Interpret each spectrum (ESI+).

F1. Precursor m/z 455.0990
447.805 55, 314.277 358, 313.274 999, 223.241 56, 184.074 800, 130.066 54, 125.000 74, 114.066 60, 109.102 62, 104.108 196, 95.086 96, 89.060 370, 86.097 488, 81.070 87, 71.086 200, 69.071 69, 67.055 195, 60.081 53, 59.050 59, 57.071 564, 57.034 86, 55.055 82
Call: Small ions: 130.066 C9H8N+, 109.102 C8H13+, 104.108 C5H14NO+, 95.086 C7H11+, 89.060 C4H9O2+, 86.097 C5H12N+, 81.070 C6H9+, 71.086 C5H11+, 69.071 C5H9+, 67.055 C5H7+, 60.081 C3H10N+, 59.050 C3H7O+, 57.071 C4H9+, 57.034 C3H5O+, 55.055 C4H7+. Possible markers: 104.108 (choline), 89.060 (polyethylene glycol unit). Retention time: 6.4 min.

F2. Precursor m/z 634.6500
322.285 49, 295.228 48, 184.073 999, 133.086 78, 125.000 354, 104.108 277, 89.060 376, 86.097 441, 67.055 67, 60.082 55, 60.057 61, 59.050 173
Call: Small ions: 104.108 C5H14NO+, 89.060 C4H9O2+, 86.097 C5H12N+, 67.055 C5H7+, 60.082 C3H10N+, 59.050 C3H7O+. Possible markers: 104.108 (choline), 89.060 (polyethylene glycol unit). Retention time: 6.4 min.

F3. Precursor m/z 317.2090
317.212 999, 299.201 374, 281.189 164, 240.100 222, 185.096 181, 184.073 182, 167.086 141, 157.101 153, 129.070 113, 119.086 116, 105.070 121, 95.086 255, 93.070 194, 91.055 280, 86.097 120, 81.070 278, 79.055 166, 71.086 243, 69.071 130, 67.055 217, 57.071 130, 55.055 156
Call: Losses from the precursor: H2O to 299.201, 2 H2O to 281.189. Small ions: 129.070 C10H9+, 119.086 C9H11+, 105.070 C8H9+, 95.086 C7H11+, 93.070 C7H9+, 91.055 C7H7+, 86.097 C5H12N+, 81.070 C6H9+, 79.055 C6H7+, 71.086 C5H11+, 69.071 C5H9+, 67.055 C5H7+, 57.071 C4H9+, 55.055 C4H7+. Possible markers: 91.055 (benzyl or tropylium). Retention time: 6.4 min.

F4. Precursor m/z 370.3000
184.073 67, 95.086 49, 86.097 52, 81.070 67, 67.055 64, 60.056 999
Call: Small ions: 86.097 C5H12N+, 81.070 C6H9+, 67.055 C5H7+. Retention time: 6.4 min.

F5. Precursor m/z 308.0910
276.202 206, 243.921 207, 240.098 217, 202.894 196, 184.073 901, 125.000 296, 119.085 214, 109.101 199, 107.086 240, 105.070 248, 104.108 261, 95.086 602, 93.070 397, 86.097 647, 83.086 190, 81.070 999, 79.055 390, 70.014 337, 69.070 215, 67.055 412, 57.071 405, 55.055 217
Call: Small ions: 109.101 C8H13+, 107.086 C8H11+, 105.070 C8H9+, 104.108 C5H14NO+, 95.086 C7H11+, 93.070 C7H9+, 86.097 C5H12N+, 83.086 C6H11+, 81.070 C6H9+, 79.055 C6H7+, 69.070 C5H9+, 67.055 C5H7+, 57.071 C4H9+, 55.055 C4H7+. Possible markers: 104.108 (choline). Formula candidates: C10H18N3O6S+ (score 0.16, explains 87%). Retention time: 6.4 min.

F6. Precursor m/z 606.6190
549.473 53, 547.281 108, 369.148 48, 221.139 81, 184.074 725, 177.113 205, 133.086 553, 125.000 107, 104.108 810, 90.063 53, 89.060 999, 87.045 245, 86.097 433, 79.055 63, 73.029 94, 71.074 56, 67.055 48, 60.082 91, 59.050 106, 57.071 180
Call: Small ions: 104.108 C5H14NO+, 89.060 C4H9O2+, 87.045 C4H7O2+, 86.097 C5H12N+, 79.055 C6H7+, 73.029 C3H5O2+, 60.082 C3H10N+, 59.050 C3H7O+, 57.071 C4H9+. Possible markers: 104.108 (choline), 89.060 (polyethylene glycol unit). Retention time: 6.4 min.

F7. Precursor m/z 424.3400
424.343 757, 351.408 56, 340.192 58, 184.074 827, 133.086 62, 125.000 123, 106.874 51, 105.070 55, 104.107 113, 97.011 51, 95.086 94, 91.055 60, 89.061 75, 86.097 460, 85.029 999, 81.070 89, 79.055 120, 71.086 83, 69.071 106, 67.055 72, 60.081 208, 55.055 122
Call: Small ions: 105.070 C8H9+, 104.107 C5H14NO+, 95.086 C7H11+, 91.055 C7H7+, 89.061 C4H9O2+, 86.097 C5H12N+, 85.029 C4H5O2+, 81.070 C6H9+, 79.055 C6H7+, 71.086 C5H11+, 69.071 C5H9+, 67.055 C5H7+, 60.081 C3H10N+, 55.055 C4H7+. Possible markers: 85.029 (the acylcarnitine marker). Retention time: 6.4 min.

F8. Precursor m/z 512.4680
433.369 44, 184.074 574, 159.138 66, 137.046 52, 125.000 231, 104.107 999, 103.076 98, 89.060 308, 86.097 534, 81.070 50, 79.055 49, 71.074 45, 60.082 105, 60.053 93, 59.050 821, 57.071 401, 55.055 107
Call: Small ions: 104.107 C5H14NO+, 89.060 C4H9O2+, 86.097 C5H12N+, 60.082 C3H10N+, 59.050 C3H7O+, 57.071 C4H9+, 55.055 C4H7+. Possible markers: 104.107 (choline), 89.060 (polyethylene glycol unit). Retention time: 6.4 min.

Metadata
Organism: Papio
Acquired on: Q Exactive
Preparation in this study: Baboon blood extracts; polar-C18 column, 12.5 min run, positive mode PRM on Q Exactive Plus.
Material: blood
Method: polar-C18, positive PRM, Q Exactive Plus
Study: Massive UTEP BB Pos PRM 04192019
Repository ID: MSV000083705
